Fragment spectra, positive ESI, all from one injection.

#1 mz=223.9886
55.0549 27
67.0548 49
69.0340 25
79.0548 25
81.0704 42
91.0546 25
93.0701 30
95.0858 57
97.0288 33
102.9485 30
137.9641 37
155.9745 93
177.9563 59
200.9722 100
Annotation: Likely inorganic or metal-containing ion. A better scan would help confirm this. tR 6.7 min.

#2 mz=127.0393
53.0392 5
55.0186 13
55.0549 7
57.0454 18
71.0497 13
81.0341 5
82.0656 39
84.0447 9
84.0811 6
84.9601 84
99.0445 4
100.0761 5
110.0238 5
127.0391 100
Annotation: The ion is C6H7O3+. Another ion of the same compound would help confirm this. Some main peaks are unassigned, so the spectrum may be mixed. tR 6.7 min.

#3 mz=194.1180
58.0658 26 C3H8N+
79.0547 19 C6H7+
81.0340 17 C5H5O+
81.0703 21 C6H9+
107.0493 21 C7H7O+
107.9600 47
109.9588 33
135.0440 93 C8H7O2+
136.9309 17
154.9415 26
170.9138 23
172.9525 18
188.9245 16
194.1173 100 C11H16NO2+ precursor
Annotation: Ion C11H16NO2+, likely [M+H]+ of C11H15NO2; structure open. tR 6.7 min.
Possible structures for C11H15NO2 [M+H]+ (probability): CNC(C)Cc1cccc(C(=O)O)c1 (in silico) 5% | 1,3-Benzodioxolylbutanamine, CCC(N)Cc1ccc2c(c1)OCO2 4% | 5,5-dimethyl-4-(3-methylfuran-2-yl)pyrrolidin-2-one, Cc1ccoc1C1CC(=O)NC1(C)C 3% | other 88%

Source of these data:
Source: Mus musculus
MS platform: Q Exactive Plus
Preparation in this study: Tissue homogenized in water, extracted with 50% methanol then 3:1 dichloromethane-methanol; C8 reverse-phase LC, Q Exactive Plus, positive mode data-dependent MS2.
Material: large intestine tissue
Intestine segment position: C
Health: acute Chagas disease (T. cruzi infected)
Treatment: carnitine
Time: 10 days of treatment
Project: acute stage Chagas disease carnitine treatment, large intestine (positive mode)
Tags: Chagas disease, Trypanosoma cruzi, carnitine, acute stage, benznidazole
